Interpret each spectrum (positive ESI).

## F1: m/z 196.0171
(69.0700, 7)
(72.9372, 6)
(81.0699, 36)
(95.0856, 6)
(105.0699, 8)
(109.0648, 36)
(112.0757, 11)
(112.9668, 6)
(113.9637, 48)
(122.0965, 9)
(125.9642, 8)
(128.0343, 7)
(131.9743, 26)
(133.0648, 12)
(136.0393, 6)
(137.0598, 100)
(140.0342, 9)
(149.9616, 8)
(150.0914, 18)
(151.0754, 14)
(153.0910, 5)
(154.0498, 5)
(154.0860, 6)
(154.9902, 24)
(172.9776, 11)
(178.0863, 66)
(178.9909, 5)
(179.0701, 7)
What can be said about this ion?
Likely inorganic or metal-containing ion. This scan alone may not settle the call. Confidence 0.78. Eluted at 730 s.

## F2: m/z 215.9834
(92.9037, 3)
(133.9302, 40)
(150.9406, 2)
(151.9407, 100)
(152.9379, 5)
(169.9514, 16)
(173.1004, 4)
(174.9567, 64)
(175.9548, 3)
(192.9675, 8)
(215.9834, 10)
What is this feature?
Likely inorganic or metal-containing ion. Confidence 0.80. Eluted at 729 s.

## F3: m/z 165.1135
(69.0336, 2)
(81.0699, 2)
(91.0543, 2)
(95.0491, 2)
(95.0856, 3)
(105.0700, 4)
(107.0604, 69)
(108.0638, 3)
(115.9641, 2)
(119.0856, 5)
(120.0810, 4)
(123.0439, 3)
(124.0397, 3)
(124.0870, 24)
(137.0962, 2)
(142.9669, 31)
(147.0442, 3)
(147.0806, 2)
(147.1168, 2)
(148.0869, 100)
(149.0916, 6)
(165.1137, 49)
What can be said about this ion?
Losses from the precursor: NH3 to 148.0869. Assigned ions: 148.0869 C8H10N3+, 124.0870 C6H10N3+, 107.0604 C6H7N2+. C8H13N4+; most likely C8H12N4 as [M+H]+. No structure assigned. Confidence 0.86. Eluted at 729 s.
Structure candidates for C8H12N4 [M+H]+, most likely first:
5-ethanimidoyl-2,6-dimethylpyrimidin-4-amine, CC(=N)c1c(C)nc(C)nc1N 0.13
not listed 0.87

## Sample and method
Source: Alternaria
MS platform: Q Exactive
Study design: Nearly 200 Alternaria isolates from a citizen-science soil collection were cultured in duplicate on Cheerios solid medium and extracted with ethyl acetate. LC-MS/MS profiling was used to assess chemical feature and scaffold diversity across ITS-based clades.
Time: 3 weeks
Method: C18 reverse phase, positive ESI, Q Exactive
Material: fungal culture extract
Extract: ethyl acetate
Dataset: Chemical and Genetic Fungal Diversity
